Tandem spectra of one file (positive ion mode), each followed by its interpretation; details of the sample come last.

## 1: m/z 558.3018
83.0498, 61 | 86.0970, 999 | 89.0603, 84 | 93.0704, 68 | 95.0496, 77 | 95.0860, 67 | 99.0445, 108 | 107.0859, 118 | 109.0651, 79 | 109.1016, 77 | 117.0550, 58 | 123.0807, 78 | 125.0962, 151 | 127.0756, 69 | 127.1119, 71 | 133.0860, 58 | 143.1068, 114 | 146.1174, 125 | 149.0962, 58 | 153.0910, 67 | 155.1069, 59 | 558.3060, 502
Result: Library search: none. Tentative formulas, best first: C26H44N3O10+ 0.36. Fragments with one fitting formula: 155.1069 C9H15O2+, 149.0962 C10H13O+, 143.1068 C8H15O2+, 127.1119 C8H15O+, 127.0756 C7H11O2+, 125.0962 C8H13O+, 123.0807 C8H11O+, 117.0550 C5H9O3+, 109.1016 C8H13+, 109.0651 C7H9O+, 107.0859 C8H11+, 99.0445 C5H7O2+, 95.0860 C7H11+, 95.0496 C6H7O+, 93.0704 C7H9+, 89.0603 C4H9O2+, 86.0970 C5H12N+, 83.0498 C5H7O+. Possible markers: 86.0970 (leucine or isoleucine immonium). Elutes at 241 s.

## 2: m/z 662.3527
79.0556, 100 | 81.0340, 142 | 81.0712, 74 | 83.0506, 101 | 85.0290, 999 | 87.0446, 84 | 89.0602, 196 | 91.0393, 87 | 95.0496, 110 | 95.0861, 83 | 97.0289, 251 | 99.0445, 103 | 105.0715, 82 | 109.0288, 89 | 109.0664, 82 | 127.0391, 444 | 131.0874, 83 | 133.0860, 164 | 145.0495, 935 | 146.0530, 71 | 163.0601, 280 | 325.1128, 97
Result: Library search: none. Formula: undetermined. Fragments with one fitting formula: 127.0391 C6H7O3+, 109.0288 C6H5O2+, 99.0445 C5H7O2+, 97.0289 C5H5O2+, 95.0861 C7H11+, 95.0496 C6H7O+, 91.0393 C3H7O3+, 89.0602 C4H9O2+, 87.0446 C4H7O2+, 85.0290 C4H5O2+, 81.0340 C5H5O+. Possible markers: 89.0602 (polyethylene glycol unit). Elutes at 235 s.

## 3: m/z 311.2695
81.0705, 87 "C6H9+" | 93.0703, 88 "C7H9+" | 95.0860, 97 "C7H11+" | 99.0444, 71 "C5H7O2+" | 99.0808, 57 "C6H11O+" | 107.0859, 114 "C8H11+" | 109.1015, 81 "C8H13+" | 114.0916, 189 "C6H12NO+ (loss of C12H23NO)" | 119.0858, 56 "C9H11+ (loss of C9H24N2O2)" | 121.1014, 70 "C9H13+ (loss of C9H22N2O2)" | 123.0806, 84 "C8H11O+ (loss of C10H24N2O)" | 125.0962, 116 "C8H13O+ (loss of C10H22N2O)" | 133.1013, 54 | 149.0961, 54 "C10H13O+ (loss of C8H22N2O)" | 197.2011, 165 "C12H25N2+ (loss of C6H10O2)" | 198.1852, 121 "C12H24NO+ (loss of C6H11NO)" | 275.2002, 70 | 293.1741, 54 | 293.2584, 567 "C18H33N2O+ (loss of H2O)" | 294.2635, 148 | 295.1323, 225 | 311.2689, 999 "precursor"
Result: Ion C18H35N2O2+, likely [M+H]+ of C18H34N2O2; structure open. Confidence 0.71. Elutes at 234 s.
Chance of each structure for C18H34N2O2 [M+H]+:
- 1,8-diazacycloicosane-2,9-dione, O=C1CCCCCCCCCCCNC(=O)CCCCCN1 (0.32)
- none of these (0.68)

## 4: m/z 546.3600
81.0705, 300 "C6H9+" | 83.0498, 418 "C5H7O+" | 83.0860, 248 "C6H11+" | 85.0653, 298 "C5H9O+" | 89.0602, 383 "C4H9O2+" | 93.0703, 346 "C7H9+" | 95.0496, 292 "C6H7O+" | 95.0860, 298 "C7H11+" | 97.1016, 395 "C7H13+" | 99.0444, 459 "C5H7O2+" | 107.0858, 497 "C8H11+" | 109.0650, 372 "C7H9O+" | 111.0806, 226 "C7H11O+" | 123.0806, 330 "C8H11O+" | 125.0962, 999 "C8H13O+" | 133.0860, 282 | 143.1066, 440 "C8H15O2+" | 149.0962, 249 "C10H13O+" | 153.0908, 250 "C9H13O2+" | 189.1140, 398 | 227.1273, 636 "C12H19O4+" | 415.2332, 413 "C21H35O8+ (loss of C7H17NO)"
Result: Tentative composition C28H52NO9+. Likely class: Fatty Acyls. Confidence 0.72. Elutes at 259 s.
Chance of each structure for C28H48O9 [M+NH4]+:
- CC(=CC(=O)OCCCCCCCCCCC(=O)O)CC1OCC(CC2OC2C(C)C(C)O)C(O)C1O (0.38)
- none of these (0.62)

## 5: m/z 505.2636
81.0705, 86 "C6H9+" | 89.0602, 88 "C4H9O2+" | 93.0703, 91 "C7H9+" | 95.0860, 101 "C7H11+" | 99.0445, 96 "C5H7O2+" | 107.0858, 126 "C8H11+" | 111.0807, 87 "C7H11O+" | 125.0962, 189 "C8H13O+" | 145.1012, 98 "C11H13+" | 163.1116, 146 "C11H15O+" | 185.0809, 128 "C9H13O4+" | 189.1120, 116 "C9H17O4+" | 213.1120, 222 "C11H17O4+" | 227.1275, 264 "C12H19O4+" | 245.1423, 191 | 251.1255, 115 | 265.1432, 113 "C15H21O4+" | 283.1534, 101 "C15H23O5+" | 301.1641, 126 "C15H25O6+" | 343.1808, 125 | 471.2633, 136 | 505.2706, 999 "precursor"
Result: Tentative composition C24H41O11+. Another ion of the same compound would help confirm this. Confidence 0.70. Elutes at 234 s.

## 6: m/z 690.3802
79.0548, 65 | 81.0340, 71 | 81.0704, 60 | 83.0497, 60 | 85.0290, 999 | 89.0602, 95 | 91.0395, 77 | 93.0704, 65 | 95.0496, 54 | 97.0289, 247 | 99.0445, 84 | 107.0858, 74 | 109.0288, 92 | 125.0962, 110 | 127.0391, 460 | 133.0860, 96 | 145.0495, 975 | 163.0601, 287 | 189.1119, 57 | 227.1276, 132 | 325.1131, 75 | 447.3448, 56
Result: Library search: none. Tentative formulas, best first: C44H52NO6+ 0.20. Fragments with one fitting formula: 127.0391 C6H7O3+, 125.0962 C8H13O+, 109.0288 C6H5O2+, 107.0858 C8H11+, 99.0445 C5H7O2+, 97.0289 C5H5O2+, 95.0496 C6H7O+, 93.0704 C7H9+, 91.0395 C3H7O3+, 89.0602 C4H9O2+, 85.0290 C4H5O2+, 83.0497 C5H7O+, 81.0704 C6H9+, 81.0340 C5H5O+, 79.0548 C6H7+. Elutes at 260 s.

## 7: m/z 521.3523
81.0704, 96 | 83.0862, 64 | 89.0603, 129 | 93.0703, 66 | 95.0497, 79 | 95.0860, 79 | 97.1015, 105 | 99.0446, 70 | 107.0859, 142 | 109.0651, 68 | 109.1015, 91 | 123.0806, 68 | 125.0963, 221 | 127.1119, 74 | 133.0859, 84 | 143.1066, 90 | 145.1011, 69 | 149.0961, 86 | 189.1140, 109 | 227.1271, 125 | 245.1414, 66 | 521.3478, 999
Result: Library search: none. Formula: undetermined. Fragments with one fitting formula: 145.1011 C11H13+, 127.1119 C8H15O+, 125.0963 C8H13O+, 123.0806 C8H11O+, 109.1015 C8H13+, 109.0651 C7H9O+, 107.0859 C8H11+, 99.0446 C5H7O2+, 97.1015 C7H13+, 95.0860 C7H11+, 95.0497 C6H7O+, 93.0703 C7H9+, 89.0603 C4H9O2+, 83.0862 C6H11+, 81.0704 C6H9+. Possible markers: 89.0603 (polyethylene glycol unit). Elutes at 248 s.

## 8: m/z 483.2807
81.0705, 108 "C6H9+" | 85.0290, 999 "C4H5O2+" | 89.0603, 150 "C4H9O2+" | 93.0713, 127 | 95.0497, 99 "C6H7O+" | 95.0859, 143 "C7H11+" | 97.0288, 244 "C5H5O2+" | 97.0652, 92 "C6H9O+" | 99.0445, 302 "C5H7O2+" | 107.0870, 103 | 109.0287, 124 "C6H5O2+" | 109.0651, 118 "C7H9O+" | 121.1014, 103 "C9H13+" | 123.0438, 132 "C7H7O2+" | 123.0806, 150 "C8H11O+" | 125.0963, 145 "C8H13O+" | 127.0391, 352 "C6H7O3+" | 135.0821, 100 | 145.0495, 543 "C6H9O4+" | 149.0962, 99 "C10H13O+" | 165.0933, 112 | 183.1015, 100 "C10H15O3+"
Result: Tentative composition C22H43O11+. Another ion of the same compound would help confirm this. Confidence 0.83. Elutes at 242 s.

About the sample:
Source given for the study: environmental samples
MS platform: Q-Exactive
Preparation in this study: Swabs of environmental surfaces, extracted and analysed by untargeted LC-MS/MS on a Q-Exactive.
Run details: material: environmental swab; setting: human habitat
Dataset: MS Human Habitat Group 2
